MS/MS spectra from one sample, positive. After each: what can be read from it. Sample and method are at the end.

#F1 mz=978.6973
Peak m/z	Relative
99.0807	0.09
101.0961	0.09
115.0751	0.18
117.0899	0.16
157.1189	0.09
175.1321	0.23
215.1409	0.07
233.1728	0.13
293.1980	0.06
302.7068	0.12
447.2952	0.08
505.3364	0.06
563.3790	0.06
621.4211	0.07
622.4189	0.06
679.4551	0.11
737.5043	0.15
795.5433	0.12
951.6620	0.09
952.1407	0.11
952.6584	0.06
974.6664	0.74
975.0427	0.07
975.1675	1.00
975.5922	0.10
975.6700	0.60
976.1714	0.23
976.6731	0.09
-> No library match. Formula: undetermined. Small ions: 101.0961 C6H13O+, 99.0807 C6H11O+. Eluted at 9.9 min.

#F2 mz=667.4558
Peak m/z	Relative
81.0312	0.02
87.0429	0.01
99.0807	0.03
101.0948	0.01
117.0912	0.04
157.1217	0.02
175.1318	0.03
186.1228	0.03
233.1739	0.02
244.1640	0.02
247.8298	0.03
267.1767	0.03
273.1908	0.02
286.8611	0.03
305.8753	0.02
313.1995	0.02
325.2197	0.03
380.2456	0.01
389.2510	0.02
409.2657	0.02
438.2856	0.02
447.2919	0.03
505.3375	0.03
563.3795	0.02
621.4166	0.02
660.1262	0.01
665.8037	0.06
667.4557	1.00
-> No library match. Formula: undetermined. Small ions: 117.0912 C6H13O2+, 99.0807 C6H11O+. Eluted at 10.0 min.

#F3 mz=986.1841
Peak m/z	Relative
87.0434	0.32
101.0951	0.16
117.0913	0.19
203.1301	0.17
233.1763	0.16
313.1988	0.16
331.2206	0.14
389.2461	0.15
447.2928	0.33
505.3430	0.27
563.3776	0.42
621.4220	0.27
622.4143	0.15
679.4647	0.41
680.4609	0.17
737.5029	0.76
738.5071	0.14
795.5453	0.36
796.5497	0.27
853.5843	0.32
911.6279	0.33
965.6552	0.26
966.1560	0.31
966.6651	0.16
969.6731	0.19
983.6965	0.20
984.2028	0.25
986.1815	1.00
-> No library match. Formula: undetermined. Small ions: 117.0913 C6H13O2+, 87.0434 C4H7O2+. Eluted at 10.0 min.

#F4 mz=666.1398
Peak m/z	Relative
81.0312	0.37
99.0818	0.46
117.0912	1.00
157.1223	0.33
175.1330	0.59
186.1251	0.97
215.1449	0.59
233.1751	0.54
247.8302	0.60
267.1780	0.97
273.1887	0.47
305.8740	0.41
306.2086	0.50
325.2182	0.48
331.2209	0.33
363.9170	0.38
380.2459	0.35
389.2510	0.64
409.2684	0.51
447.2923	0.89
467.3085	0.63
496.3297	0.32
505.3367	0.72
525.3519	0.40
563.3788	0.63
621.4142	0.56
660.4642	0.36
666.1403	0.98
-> Reads as inorganic or metal-containing ion. This scan alone may not settle the call. Eluted at 10.0 min.

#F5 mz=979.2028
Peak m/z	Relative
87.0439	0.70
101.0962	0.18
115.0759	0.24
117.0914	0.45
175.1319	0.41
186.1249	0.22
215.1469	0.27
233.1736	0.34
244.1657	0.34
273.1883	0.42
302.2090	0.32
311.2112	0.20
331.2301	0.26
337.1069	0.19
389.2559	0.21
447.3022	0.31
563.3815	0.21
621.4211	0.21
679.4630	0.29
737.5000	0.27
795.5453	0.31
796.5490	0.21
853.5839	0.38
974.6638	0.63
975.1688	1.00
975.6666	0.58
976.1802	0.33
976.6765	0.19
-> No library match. Formula: undetermined. Small ions: 117.0914 C6H13O2+, 115.0759 C6H11O2+, 101.0962 C6H13O+, 87.0439 C4H7O2+. Eluted at 10.0 min.

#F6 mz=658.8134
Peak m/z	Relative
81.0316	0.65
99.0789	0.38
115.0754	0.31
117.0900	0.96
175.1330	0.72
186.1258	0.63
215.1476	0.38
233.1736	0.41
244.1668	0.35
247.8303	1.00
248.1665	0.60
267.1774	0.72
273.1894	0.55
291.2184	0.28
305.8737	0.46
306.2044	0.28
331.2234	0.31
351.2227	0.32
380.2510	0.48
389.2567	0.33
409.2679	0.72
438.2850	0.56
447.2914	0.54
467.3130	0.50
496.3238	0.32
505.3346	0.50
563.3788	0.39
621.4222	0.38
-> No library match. Formula: undetermined. Small ions: 115.0754 C6H11O2+. Eluted at 10.0 min.

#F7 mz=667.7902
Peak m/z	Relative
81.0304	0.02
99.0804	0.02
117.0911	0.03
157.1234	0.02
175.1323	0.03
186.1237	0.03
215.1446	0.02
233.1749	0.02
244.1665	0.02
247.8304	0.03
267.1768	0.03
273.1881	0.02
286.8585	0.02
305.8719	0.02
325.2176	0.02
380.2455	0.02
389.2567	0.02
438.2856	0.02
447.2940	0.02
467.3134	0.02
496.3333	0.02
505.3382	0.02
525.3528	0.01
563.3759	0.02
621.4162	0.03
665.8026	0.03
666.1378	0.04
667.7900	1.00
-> Reads as inorganic or metal-containing ion. This scan alone may not settle the call. Eluted at 10.0 min.

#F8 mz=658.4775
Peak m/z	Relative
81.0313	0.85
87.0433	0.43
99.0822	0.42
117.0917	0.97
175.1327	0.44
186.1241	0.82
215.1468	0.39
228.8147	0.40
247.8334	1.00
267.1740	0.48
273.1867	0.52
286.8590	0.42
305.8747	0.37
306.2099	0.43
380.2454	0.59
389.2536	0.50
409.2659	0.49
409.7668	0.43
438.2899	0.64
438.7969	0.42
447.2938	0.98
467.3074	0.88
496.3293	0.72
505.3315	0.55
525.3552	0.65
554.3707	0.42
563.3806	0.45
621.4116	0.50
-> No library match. Formula: undetermined. Small ions: 117.0917 C6H13O2+, 87.0433 C4H7O2+. Eluted at 10.0 min.

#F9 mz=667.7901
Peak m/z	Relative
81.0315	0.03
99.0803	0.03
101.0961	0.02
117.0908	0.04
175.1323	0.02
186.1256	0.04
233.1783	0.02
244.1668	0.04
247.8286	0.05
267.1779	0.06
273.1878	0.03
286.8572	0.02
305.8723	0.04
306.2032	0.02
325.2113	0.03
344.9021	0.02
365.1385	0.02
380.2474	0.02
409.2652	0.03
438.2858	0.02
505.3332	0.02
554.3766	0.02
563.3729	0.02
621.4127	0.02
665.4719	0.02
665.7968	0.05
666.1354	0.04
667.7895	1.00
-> Reads as inorganic or metal-containing ion. This scan alone may not settle the call. Eluted at 9.9 min.

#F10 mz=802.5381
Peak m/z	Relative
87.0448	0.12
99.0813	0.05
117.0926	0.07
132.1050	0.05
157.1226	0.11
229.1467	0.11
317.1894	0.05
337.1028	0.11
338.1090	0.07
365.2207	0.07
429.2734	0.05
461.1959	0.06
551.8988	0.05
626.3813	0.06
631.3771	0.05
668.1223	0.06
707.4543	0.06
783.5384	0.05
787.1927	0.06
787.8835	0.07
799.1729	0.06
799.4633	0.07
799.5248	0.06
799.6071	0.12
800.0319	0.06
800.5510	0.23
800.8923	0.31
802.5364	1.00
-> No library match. Formula: undetermined. Small ions: 157.1226 C9H17O2+, 87.0448 C4H7O2+. Eluted at 10.1 min.

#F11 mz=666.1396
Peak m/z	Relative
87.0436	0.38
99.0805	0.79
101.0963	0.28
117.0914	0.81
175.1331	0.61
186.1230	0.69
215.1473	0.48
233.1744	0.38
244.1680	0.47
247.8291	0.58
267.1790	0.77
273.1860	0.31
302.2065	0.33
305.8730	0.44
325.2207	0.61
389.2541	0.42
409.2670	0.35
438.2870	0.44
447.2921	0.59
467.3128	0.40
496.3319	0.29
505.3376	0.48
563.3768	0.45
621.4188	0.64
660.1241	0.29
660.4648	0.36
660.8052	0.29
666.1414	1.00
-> Reads as inorganic or metal-containing ion. This scan alone may not settle the call. Eluted at 10.0 min.

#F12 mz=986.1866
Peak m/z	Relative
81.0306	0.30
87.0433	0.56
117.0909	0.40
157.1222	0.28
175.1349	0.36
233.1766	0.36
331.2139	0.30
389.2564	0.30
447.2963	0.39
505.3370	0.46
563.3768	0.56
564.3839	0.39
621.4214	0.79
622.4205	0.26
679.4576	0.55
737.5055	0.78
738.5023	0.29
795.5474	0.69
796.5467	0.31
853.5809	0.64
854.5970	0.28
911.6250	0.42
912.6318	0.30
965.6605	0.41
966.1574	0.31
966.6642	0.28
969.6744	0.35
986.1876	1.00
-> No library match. Formula: undetermined. Small ions: 157.1222 C9H17O2+, 87.0433 C4H7O2+. Eluted at 10.0 min.

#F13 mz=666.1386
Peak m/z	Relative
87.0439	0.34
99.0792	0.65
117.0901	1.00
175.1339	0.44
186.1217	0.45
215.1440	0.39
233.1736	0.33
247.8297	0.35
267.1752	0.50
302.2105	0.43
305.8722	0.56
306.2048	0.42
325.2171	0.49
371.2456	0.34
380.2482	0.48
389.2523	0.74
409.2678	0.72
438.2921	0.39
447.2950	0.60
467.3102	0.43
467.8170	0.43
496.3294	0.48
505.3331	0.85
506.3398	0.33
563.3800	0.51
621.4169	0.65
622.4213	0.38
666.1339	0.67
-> Reads as inorganic or metal-containing ion. This scan alone may not settle the call. Eluted at 10.0 min.

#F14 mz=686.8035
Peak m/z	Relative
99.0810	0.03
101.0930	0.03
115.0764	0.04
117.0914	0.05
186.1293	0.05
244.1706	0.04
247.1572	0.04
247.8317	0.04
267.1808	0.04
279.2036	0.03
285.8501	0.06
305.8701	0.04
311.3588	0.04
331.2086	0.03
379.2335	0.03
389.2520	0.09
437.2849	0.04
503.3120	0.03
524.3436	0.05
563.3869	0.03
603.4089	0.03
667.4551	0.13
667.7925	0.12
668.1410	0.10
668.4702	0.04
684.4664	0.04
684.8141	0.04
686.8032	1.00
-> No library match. Formula: undetermined. Small ions: 117.0914 C6H13O2+, 99.0810 C6H11O+. Eluted at 10.1 min.

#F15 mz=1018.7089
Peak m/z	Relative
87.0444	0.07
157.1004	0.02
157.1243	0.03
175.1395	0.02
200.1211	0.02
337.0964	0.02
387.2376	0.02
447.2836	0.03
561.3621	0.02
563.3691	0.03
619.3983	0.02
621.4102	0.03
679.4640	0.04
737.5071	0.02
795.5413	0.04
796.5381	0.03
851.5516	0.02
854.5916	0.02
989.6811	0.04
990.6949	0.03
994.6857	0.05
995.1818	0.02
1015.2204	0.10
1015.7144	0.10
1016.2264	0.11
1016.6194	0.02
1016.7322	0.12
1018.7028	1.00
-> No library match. Formula: undetermined. Small ions: 157.1004 C12H13+, 87.0444 C4H7O2+. Eluted at 10.2 min.

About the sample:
Source: Homo sapiens
Acquired on: maXis
Study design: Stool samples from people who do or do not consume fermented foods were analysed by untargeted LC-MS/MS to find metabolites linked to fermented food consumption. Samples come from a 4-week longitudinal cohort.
Material: feces
Project: Danone fermentation study
